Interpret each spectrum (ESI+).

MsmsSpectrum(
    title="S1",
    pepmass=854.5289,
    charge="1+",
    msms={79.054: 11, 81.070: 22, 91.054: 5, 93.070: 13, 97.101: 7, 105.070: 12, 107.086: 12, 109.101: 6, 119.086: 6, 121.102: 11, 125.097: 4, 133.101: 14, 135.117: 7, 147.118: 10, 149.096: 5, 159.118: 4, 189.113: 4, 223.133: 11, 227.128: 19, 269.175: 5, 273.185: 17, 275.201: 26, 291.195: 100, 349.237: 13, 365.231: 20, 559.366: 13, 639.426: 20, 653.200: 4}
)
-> By mass alone: 149.096 C10H13O+, 147.118 C11H15+, 135.117 C10H15+, 133.101 C10H13+, 121.102 C9H13+, 119.086 C9H11+, 109.101 C8H13+, 107.086 C8H11+, 105.070 C8H9+, 97.101 C7H13+, 93.070 C7H9+, 91.054 C7H7+, 81.070 C6H9+, 79.054 C6H7+. Elutes at 5.2 min.

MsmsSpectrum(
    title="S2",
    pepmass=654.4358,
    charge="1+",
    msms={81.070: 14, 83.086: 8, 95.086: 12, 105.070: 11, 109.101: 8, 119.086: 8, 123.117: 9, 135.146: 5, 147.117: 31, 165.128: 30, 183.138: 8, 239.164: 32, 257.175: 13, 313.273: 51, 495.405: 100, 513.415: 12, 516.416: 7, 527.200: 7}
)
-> Precursor loses C2H8NO4P to 513.415. By mass alone: 165.128 C11H17O+, 147.117 C11H15+, 123.117 C9H15+, 119.086 C9H11+, 109.101 C8H13+, 105.070 C8H9+, 95.086 C7H11+, 83.086 C6H11+, 81.070 C6H9+. Candidate ion formulas, none certain: C32H65NO10P+ (score 0.45, explains 93%); C39H60NO7+ (score 0.15, explains 93%). Elutes at 5.2 min.

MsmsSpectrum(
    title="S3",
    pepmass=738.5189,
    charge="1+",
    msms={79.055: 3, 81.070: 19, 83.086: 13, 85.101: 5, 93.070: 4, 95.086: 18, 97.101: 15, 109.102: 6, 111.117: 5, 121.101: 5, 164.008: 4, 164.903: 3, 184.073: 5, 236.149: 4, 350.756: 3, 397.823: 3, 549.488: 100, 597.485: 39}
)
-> By mass alone: 121.101 C9H13+, 109.102 C8H13+, 97.101 C7H13+, 95.086 C7H11+, 83.086 C6H11+, 81.070 C6H9+. Elutes at 5.2 min.

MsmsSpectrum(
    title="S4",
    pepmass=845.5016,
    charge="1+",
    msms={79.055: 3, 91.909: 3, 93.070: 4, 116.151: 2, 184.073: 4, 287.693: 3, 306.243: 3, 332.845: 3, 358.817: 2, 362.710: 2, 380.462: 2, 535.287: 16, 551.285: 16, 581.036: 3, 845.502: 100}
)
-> Tentative composition C45H74NaO13+. This scan alone may not settle the call. (p = 0.72). Elutes at 5.3 min.
Peak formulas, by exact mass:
  79.055 C6H7+
  93.070 C7H9+
  184.073 C9H12O4+•
  535.287 C27H44NaO9+
  845.502 C45H74NaO13+ precursor

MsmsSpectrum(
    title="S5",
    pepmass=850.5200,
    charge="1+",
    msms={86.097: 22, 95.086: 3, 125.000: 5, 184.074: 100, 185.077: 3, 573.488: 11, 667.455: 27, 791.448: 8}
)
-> Tentative composition C44H78NNaO11P+. (p = 0.82). Elutes at 5.3 min.
Peak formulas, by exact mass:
  86.097 C5H12N+
  791.448 C41H69NaO11P+ (C3H9N lost)

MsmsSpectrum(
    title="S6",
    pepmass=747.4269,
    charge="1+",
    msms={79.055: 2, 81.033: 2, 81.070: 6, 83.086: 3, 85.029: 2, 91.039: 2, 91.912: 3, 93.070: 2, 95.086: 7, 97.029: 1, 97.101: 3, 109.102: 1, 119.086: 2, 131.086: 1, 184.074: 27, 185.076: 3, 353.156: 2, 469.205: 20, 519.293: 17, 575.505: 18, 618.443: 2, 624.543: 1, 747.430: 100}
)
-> By mass alone: 119.086 C9H11+, 97.101 C7H13+, 97.029 C5H5O2+, 95.086 C7H11+, 93.070 C7H9+, 91.039 C3H7O3+, 85.029 C4H5O2+, 83.086 C6H11+, 81.070 C6H9+, 81.033 C5H5O+, 79.055 C6H7+. Elutes at 5.3 min.

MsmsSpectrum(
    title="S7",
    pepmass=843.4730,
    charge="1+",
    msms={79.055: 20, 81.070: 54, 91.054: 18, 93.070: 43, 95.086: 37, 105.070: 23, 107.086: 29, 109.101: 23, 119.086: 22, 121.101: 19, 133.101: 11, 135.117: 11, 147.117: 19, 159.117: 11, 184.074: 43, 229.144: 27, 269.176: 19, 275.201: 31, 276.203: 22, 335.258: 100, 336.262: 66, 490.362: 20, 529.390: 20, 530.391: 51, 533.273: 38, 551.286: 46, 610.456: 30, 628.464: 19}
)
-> By mass alone: 159.117 C12H15+, 147.117 C11H15+, 135.117 C10H15+, 133.101 C10H13+, 121.101 C9H13+, 119.086 C9H11+, 109.101 C8H13+, 107.086 C8H11+, 105.070 C8H9+, 95.086 C7H11+, 93.070 C7H9+, 91.054 C7H7+, 81.070 C6H9+, 79.055 C6H7+. Possible markers: 91.054 (benzyl or tropylium). Elutes at 5.3 min.

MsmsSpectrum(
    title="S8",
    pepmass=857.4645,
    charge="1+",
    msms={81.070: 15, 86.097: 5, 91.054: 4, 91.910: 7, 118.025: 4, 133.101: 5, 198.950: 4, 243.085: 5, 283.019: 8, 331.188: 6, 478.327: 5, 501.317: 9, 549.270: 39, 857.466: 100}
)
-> By mass alone: 133.101 C10H13+, 91.054 C7H7+, 86.097 C5H12N+, 81.070 C6H9+. Elutes at 5.4 min.

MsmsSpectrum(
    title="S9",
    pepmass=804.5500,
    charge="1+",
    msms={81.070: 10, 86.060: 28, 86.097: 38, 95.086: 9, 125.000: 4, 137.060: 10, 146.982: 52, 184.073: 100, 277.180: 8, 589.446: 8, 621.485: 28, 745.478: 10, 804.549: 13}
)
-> Likely the lipid PC 38:7 (C46H78NO8P, [M+H]+). (p = 0.88). Elutes at 5.4 min.
Peak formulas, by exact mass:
  81.070 C6H9+
  86.060 C4H8NO+
  86.097 C5H12N+
  95.086 C7H11+
  125.000 C2H6O4P+
  137.060 C8H9O2+
  184.073 C5H15NO4P+
  277.180 C17H25O3+
  621.485 C34H70O7P+ (C12H9NO lost)
  745.478 C43H70O8P+ (C3H9N lost)
  804.549 C46H79NO8P+ precursor

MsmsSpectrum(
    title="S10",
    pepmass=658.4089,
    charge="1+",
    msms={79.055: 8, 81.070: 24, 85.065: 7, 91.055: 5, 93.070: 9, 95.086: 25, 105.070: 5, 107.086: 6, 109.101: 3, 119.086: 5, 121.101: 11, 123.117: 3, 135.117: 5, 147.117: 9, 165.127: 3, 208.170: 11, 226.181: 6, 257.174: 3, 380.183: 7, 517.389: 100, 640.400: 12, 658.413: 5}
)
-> Tentative composition C34H61NO9P+. Elutes at 5.4 min.
Peak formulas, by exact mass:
  79.055 C6H7+
  81.070 C6H9+
  85.065 C5H9O+
  91.055 C7H7+
  93.070 C7H9+
  95.086 C7H11+
  105.070 C8H9+
  107.086 C8H11+
  119.086 C9H11+
  121.101 C9H13+
  135.117 C10H15+
  147.117 C11H15+
  208.170 C13H22NO+
  226.181 C13H24NO2+
  380.183 C16H31NO7P+
  517.389 C32H53O5+ (C2H8NO4P lost)
  640.400 C34H59NO8P+ (H2O lost)
  658.413 C34H61NO9P+ precursor

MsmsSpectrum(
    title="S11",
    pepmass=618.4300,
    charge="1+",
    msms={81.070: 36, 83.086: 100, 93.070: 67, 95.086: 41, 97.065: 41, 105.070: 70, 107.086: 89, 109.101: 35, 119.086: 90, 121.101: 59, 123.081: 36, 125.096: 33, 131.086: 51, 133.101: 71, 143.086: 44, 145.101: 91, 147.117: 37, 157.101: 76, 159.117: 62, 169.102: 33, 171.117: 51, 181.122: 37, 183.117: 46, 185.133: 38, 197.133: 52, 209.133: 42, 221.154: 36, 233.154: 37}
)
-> By mass alone: 171.117 C13H15+, 169.102 C13H13+, 159.117 C12H15+, 157.101 C12H13+, 147.117 C11H15+, 145.101 C11H13+, 143.086 C11H11+, 133.101 C10H13+, 131.086 C10H11+, 125.096 C8H13O+, 123.081 C8H11O+, 121.101 C9H13+, 119.086 C9H11+, 109.101 C8H13+, 107.086 C8H11+, 105.070 C8H9+, 97.065 C6H9O+, 95.086 C7H11+, 93.070 C7H9+, 83.086 C6H11+, 81.070 C6H9+. Candidate ion formulas, none certain: C43H56NO2+ (score 0.08, explains 100%). Elutes at 5.4 min.

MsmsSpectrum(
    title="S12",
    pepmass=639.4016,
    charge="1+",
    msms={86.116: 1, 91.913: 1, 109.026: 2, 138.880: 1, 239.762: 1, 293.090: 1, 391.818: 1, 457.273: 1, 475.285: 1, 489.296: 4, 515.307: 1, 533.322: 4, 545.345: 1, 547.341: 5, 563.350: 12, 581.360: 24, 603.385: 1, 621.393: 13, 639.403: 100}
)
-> Ion C40H56NaO5+, likely [M+Na]+ of C40H56O5; structure open. This ion alone may not settle the call. (p = 0.72). Elutes at 5.4 min.
Peak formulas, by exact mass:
  109.026 C4H6NaO2+
  475.285 C31H39O4+ (C9H17NaO lost)
  489.296 C30H42NaO4+ (C10H14O lost)
  581.360 C37H50NaO4+ (C3H6O lost)
  621.393 C40H54NaO4+ (H2O lost)
  639.403 C40H56NaO5+ precursor

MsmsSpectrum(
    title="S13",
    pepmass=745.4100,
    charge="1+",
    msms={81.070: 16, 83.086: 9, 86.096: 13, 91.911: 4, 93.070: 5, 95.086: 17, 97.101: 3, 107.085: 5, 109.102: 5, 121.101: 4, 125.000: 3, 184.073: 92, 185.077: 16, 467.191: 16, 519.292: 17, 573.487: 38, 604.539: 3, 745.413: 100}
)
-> By mass alone: 95.086 C7H11+, 86.096 C5H12N+, 83.086 C6H11+, 81.070 C6H9+. Elutes at 5.4 min.

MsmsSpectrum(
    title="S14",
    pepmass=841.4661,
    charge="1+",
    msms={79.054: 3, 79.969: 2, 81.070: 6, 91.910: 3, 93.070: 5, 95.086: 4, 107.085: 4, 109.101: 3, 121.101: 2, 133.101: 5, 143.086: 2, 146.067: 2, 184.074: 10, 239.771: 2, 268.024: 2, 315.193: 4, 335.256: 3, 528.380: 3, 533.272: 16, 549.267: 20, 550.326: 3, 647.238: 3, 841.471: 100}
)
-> By mass alone: 143.086 C11H11+, 133.101 C10H13+, 121.101 C9H13+, 109.101 C8H13+, 107.085 C8H11+, 95.086 C7H11+, 93.070 C7H9+, 81.070 C6H9+, 79.054 C6H7+. Elutes at 5.4 min.

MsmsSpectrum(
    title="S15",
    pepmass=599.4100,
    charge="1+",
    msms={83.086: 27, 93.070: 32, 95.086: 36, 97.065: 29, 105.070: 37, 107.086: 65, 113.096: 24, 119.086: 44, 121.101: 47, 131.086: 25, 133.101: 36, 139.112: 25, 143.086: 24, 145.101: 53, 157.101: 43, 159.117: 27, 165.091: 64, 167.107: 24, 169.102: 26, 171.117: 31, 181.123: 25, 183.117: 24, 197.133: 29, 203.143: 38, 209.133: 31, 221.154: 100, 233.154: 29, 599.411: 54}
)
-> Tentative composition C40H55O4+. (p = 0.81). Elutes at 5.4 min.
Peak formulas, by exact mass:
  83.086 C6H11+
  93.070 C7H9+
  95.086 C7H11+
  97.065 C6H9O+
  105.070 C8H9+
  107.086 C8H11+
  113.096 C7H13O+
  119.086 C9H11+
  121.101 C9H13+
  131.086 C10H11+
  133.101 C10H13+
  139.112 C9H15O+
  143.086 C11H11+
  145.101 C11H13+
  157.101 C12H13+
  159.117 C12H15+
  165.091 C10H13O2+
  167.107 C10H15O2+
  169.102 C13H13+
  171.117 C13H15+
  181.123 C11H17O2+
  183.117 C14H15+
  197.133 C15H17+
  203.143 C14H19O+
  209.133 C16H17+
  221.154 C14H21O2+
  233.154 C15H21O2+
  599.411 C40H55O4+ precursor

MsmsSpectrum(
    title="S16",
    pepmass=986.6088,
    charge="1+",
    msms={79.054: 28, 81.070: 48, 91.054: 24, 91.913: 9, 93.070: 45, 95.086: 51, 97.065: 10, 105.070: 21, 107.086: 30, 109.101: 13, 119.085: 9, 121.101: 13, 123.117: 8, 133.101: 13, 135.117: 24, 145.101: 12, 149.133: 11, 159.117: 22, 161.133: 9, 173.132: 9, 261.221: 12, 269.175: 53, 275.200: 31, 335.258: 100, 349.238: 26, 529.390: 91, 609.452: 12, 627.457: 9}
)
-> By mass alone: 161.133 C12H17+, 159.117 C12H15+, 149.133 C11H17+, 145.101 C11H13+, 135.117 C10H15+, 133.101 C10H13+, 123.117 C9H15+, 121.101 C9H13+, 119.085 C9H11+, 109.101 C8H13+, 107.086 C8H11+, 105.070 C8H9+, 97.065 C6H9O+, 95.086 C7H11+, 93.070 C7H9+, 91.054 C7H7+, 81.070 C6H9+, 79.054 C6H7+. Possible markers: 91.054 (benzyl or tropylium). Elutes at 5.5 min.

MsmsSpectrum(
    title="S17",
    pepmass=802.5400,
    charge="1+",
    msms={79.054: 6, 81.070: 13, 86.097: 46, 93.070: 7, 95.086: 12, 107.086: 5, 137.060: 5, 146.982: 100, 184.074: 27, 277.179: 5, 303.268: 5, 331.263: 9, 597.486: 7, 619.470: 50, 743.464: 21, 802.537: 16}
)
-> Tentative composition C44H78NNaO8P+. (p = 0.66). Elutes at 5.5 min.
Peak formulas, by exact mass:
  79.054 C6H7+
  81.070 C6H9+
  86.097 C5H12N+
  93.070 C7H9+
  95.086 C7H11+
  107.086 C8H11+
  137.060 C8H9O2+
  146.982 C2H5NaO4P+
  277.179 C17H25O3+
  303.268 C21H35O+
  331.263 C22H35O2+
  743.464 C41H69NaO8P+ (C3H9N lost)
  802.537 C44H78NNaO8P+ precursor

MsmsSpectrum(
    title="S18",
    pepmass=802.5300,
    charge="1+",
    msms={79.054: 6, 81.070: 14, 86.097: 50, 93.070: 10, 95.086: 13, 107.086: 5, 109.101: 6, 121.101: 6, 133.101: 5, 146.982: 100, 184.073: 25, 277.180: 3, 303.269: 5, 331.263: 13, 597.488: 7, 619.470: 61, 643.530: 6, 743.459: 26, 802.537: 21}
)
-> By mass alone: 133.101 C10H13+, 121.101 C9H13+, 109.101 C8H13+, 107.086 C8H11+, 95.086 C7H11+, 93.070 C7H9+, 86.097 C5H12N+, 81.070 C6H9+, 79.054 C6H7+. Elutes at 5.5 min.

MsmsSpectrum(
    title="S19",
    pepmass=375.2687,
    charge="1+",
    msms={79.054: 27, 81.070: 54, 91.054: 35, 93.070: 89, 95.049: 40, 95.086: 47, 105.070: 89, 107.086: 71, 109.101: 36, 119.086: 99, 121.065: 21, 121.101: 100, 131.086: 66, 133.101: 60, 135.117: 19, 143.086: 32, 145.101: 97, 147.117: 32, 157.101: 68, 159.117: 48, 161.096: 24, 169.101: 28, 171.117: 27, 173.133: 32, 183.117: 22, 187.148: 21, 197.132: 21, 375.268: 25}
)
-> Tentative composition C27H35O+. (p = 0.74). Elutes at 5.5 min.
Peak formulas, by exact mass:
  79.054 C6H7+
  81.070 C6H9+
  91.054 C7H7+
  93.070 C7H9+
  95.049 C6H7O+
  95.086 C7H11+
  105.070 C8H9+
  107.086 C8H11+
  109.101 C8H13+
  119.086 C9H11+
  121.065 C8H9O+
  121.101 C9H13+
  131.086 C10H11+
  133.101 C10H13+
  135.117 C10H15+
  143.086 C11H11+
  145.101 C11H13+
  147.117 C11H15+
  157.101 C12H13+
  159.117 C12H15+
  161.096 C11H13O+
  169.101 C13H13+
  171.117 C13H15+
  173.133 C13H17+
  183.117 C14H15+ (C13H20O lost)
  187.148 C14H19+ (C13H16O lost)
  197.132 C15H17+ (C12H18O lost)
  375.268 C27H35O+ precursor
Possible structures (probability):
  3-hydroxy-10'-apo-alpha-carotenal, CC(C=CC=O)=CC=CC=C(C)C=CC=C(C)C=CC1C(C)=CC(O)CC1(C)C as [M+H-H2O]+: 13%
  CC(C=CC=O)=CC=CC=C(C)C=CC=C(C)C=CC1C(C)=CC=CC1(C)C as [M+H]+ (in silico): 9%
  not listed: 78%

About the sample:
Organism: Cucumis melo
Mass spectrometer: Q Exactive
Study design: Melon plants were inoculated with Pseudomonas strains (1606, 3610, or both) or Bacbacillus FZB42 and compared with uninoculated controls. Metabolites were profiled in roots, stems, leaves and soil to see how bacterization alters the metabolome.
Run details: material: leaf 3; treatment: Pseudomonas 1606
Project: bacterized plants
